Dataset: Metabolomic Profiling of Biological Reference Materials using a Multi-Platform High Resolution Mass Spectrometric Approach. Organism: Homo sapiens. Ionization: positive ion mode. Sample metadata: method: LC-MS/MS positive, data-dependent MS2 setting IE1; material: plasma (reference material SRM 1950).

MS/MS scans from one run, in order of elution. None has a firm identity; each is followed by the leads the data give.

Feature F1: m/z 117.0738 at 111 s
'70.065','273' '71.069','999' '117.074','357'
Ion formula C5H10NO2+; adduct and structure open. What was isolated is the M+1 isotope of that ion.

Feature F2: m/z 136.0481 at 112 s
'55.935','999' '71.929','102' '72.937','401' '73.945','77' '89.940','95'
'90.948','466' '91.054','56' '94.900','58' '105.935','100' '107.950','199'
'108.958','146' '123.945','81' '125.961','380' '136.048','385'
Likely inorganic or metal-containing ion.

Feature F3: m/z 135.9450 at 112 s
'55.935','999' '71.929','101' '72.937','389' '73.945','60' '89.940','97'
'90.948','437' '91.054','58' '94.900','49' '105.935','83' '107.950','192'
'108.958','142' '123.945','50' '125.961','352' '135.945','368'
Likely inorganic or metal-containing ion.

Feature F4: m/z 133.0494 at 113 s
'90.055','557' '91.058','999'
Best ion formula, uncertain: C5H9O4+. Some main peaks are unassigned, so the spectrum may be mixed.

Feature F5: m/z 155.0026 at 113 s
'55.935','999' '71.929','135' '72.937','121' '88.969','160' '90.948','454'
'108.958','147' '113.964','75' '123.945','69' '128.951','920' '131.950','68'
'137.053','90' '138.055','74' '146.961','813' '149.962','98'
Likely inorganic or metal-containing ion.

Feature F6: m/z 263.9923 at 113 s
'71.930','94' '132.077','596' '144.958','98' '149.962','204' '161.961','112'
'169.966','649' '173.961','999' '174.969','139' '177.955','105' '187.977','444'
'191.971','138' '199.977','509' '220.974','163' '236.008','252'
Likely inorganic or metal-containing ion.

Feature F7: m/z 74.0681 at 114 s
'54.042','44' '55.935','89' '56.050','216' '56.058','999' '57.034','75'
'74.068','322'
Ion formula C4H9O+; adduct and structure open. What was isolated is the M+1 isotope of that ion.

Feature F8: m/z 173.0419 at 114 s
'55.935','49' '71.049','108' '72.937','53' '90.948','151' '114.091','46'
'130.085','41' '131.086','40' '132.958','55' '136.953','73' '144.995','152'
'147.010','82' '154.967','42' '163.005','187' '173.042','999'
Low-mass fragments fit 71.049 C4H7O+.

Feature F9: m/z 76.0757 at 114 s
'58.065','999'[C3H8N+ loss of H2O] '59.073','912' '76.076','444'[C3H10NO+ (precursor)]
[M+H]+ of C3H9NO, probably Trimethylamine N-oxide, C[N+](C)(C)[O-]. A better scan would help confirm this.
Candidates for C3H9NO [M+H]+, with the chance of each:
  Trimethylamine N-oxide, C[N+](C)(C)[O-]: 71%
  other: 29%

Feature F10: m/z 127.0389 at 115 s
'53.039','45'[C4H5+ loss of C2H2O3] '55.018','30'[C3H3O+ loss of C3H4O2] '55.055','31'[C4H7+ loss of C2O3] '57.935','25' '69.034','21'[C4H5O+ loss of C2H2O2]
'71.049','54'[C4H7O+ loss of C2O2] '81.034','107'[C5H5O+ loss of CH2O2] '81.045','125' '83.013','18'[C4H3O2+ loss of C2H4O] '83.049','42'[C5H7O+ loss of CO2]
'85.028','16'[C4H5O2+ loss of C2H2O] '99.044','62'[C5H7O2+ loss of CO] '109.028','113'[C6H5O2+ loss of H2O] '127.039','999'[C6H7O3+ (precursor)]
Ion formula C6H7O3+; adduct and structure open.

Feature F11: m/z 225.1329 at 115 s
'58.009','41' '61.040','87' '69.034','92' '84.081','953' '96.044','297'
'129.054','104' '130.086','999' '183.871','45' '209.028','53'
Low-mass fragments fit 130.086 C6H12NO2+, 96.044 C5H6NO+, 84.081 C5H10N+.

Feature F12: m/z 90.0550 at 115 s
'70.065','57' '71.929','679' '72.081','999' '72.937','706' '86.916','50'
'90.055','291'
Best ion formula, uncertain: C3H8NO2+. Some main peaks are unassigned, so the spectrum may be mixed.

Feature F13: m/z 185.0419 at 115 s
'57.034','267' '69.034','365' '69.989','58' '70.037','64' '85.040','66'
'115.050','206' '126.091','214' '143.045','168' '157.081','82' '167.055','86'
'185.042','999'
Best ion formula, uncertain: C6H10NaO5+. A better scan would help confirm this.

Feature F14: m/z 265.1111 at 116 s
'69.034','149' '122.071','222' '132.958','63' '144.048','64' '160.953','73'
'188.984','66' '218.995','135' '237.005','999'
Ion formula C12H17N4OS+; adduct and structure open. Some main peaks are unassigned, so the spectrum may be mixed.

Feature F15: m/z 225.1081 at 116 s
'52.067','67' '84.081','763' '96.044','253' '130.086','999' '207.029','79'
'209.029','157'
Ranked ion formulas (unconfirmed): C7H17N2O6+ (72% of fragment height).

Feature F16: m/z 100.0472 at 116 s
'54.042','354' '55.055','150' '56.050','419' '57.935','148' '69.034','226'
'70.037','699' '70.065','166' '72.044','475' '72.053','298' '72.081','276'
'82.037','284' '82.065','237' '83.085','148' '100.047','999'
Neutral losses: H2O to 82.037, CO to 72.053, CH2O to 70.037, CH2O2 to 54.042.

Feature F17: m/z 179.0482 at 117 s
'58.995','73'[C2H3S+ loss of C3H8N2O3] '76.022','999'[C2H6NS+ loss of C3H5NO3] '90.948','50' '105.070','68' '116.016','243'[C4H6NOS+ loss of CH5NO2]
'132.970','76' '133.064','61' '136.953','68' '144.011','171'[C5H6NO2S+ loss of H2O + NH3] '161.059','43'
'162.022','247'[C5H8NO3S+ loss of NH3]
Likely Cys-gly, NC(CS)C(=O)NCC(=O)O or a close isomer (C5H10N2O3S, [M+H]+). Class: Carboxylic acids and derivatives. A better scan would help confirm this.
Candidates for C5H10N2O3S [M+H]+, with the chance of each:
  Cys-gly, NC(CS)C(=O)NCC(=O)O: 76%
  other: 24%

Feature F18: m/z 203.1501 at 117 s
'70.065','111'[C4H8N+ loss of C4H11N3O2] '71.060','26'[C3H7N2+ loss of C5H12N2O2] '72.081','13'[C4H10N+ loss of C4H9N3O2] '88.087','172'[C3H10N3+ loss of C5H9NO2] '115.087','19'[C5H11N2O+ loss of C3H8N2O]
'116.071','219'[C5H10NO2+ loss of C3H9N3] '133.097','26'[C5H13N2O2+ loss of C3H6N2] '158.092','50'[C6H12N3O2+ loss of C2H7N] '158.129','124'[C7H16N3O+ loss of CH3NO] '172.108','27'[C7H14N3O2+ loss of CH5N]
'203.150','999'[C8H19N4O2+ (precursor)]
[M+H]+ of C8H18N4O2; best candidate, uncertain: Symmetric dimethylarginine, CN=C(NC)NCCCC(N)C(=O)O. Class: Carboxylic acids and derivatives.
Candidates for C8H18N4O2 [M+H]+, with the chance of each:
  Symmetric dimethylarginine, CN=C(NC)NCCCC(N)C(=O)O: 53%
  N,N-dimethylarginine, [H]N=C(NCCCC(N)C(=O)O)N(C)C: 12%
  other: 35%

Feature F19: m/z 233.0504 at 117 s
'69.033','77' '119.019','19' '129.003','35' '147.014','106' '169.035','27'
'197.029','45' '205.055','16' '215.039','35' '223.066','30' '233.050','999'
Neutral losses: H2O to 215.039, CO to 205.055, 2 H2O to 197.029, CH2O2 + H2O to 169.035.

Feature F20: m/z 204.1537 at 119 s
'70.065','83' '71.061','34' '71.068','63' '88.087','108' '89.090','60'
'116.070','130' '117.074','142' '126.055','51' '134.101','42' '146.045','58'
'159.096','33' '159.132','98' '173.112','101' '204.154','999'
Ion formula C8H19N4O2+; adduct and structure open. What was isolated is the M+1 isotope of that ion.

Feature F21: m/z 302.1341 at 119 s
'63.943','42' '86.060','307'[C4H8NO+] '132.066','150'[C5H10NO3+ loss of C7H10N2O3] '143.081','999'[C6H11N2O2+ loss of C6H9NO4] '171.076','948'[C7H11N2O3+ loss of C5H9NO3]
'245.113','135'[C10H17N2O5+ loss of C2H3NO] '260.136','60' '302.134','98'[C12H20N3O6+ (precursor)]
Likely NCC(=O)N1CC(O)CC1C(=O)N1CC(O)CC1C(=O)O or a close isomer (C12H19N3O6, [M+H]+). Class: Carboxylic acids and derivatives.
Candidates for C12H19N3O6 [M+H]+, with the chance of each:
  NCC(=O)N1CC(O)CC1C(=O)N1CC(O)CC1C(=O)O: 72%
  NCC(=O)N1CC(O)CC1C(=O)N1CCC(O)C1C(=O)O: 3%
  other: 25%

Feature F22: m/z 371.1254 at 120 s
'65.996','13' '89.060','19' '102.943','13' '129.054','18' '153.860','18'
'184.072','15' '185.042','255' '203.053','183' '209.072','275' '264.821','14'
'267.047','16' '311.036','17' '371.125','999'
Neutral losses: C6H10O5 to 209.072. Low-mass fragments fit 129.054 C6H9O3+, 89.060 C4H9O2+.

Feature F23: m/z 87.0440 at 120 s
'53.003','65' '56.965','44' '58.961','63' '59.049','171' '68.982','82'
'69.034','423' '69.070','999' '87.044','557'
Ion formula C4H7O2+; adduct and structure open. A better scan would help confirm this.

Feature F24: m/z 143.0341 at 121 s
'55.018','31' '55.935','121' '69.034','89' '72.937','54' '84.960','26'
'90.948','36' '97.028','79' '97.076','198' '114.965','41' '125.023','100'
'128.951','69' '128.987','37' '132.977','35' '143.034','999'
Ion C6H7O4+, likely [M+H]+ of C6H6O4; structure open.

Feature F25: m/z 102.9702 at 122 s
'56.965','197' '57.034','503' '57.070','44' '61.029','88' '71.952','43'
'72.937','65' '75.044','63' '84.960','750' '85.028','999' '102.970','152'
Likely inorganic or metal-containing ion.

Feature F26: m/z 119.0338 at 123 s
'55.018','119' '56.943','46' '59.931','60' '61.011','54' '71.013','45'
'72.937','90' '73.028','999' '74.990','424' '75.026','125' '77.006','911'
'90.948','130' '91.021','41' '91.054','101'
Ion C4H7O4+, likely [M+H]+ of C4H6O4; structure open. Some main peaks are unassigned, so the spectrum may be mixed.

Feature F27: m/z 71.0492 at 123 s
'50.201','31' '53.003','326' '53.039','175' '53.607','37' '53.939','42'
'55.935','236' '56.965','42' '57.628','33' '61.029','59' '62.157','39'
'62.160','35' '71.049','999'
Best ion formula, uncertain: C4H7O+.

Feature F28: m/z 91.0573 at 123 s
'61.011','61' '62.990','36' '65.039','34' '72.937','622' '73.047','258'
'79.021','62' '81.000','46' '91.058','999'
Neutral losses: H2O to 73.047.

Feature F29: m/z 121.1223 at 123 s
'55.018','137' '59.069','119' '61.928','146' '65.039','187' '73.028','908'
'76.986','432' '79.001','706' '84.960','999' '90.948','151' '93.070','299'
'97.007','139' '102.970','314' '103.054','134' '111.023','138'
Ion formula C6H17O2+; adduct and structure open. Another ion of the same compound would help confirm this. Some main peaks are unassigned, so the spectrum may be mixed.
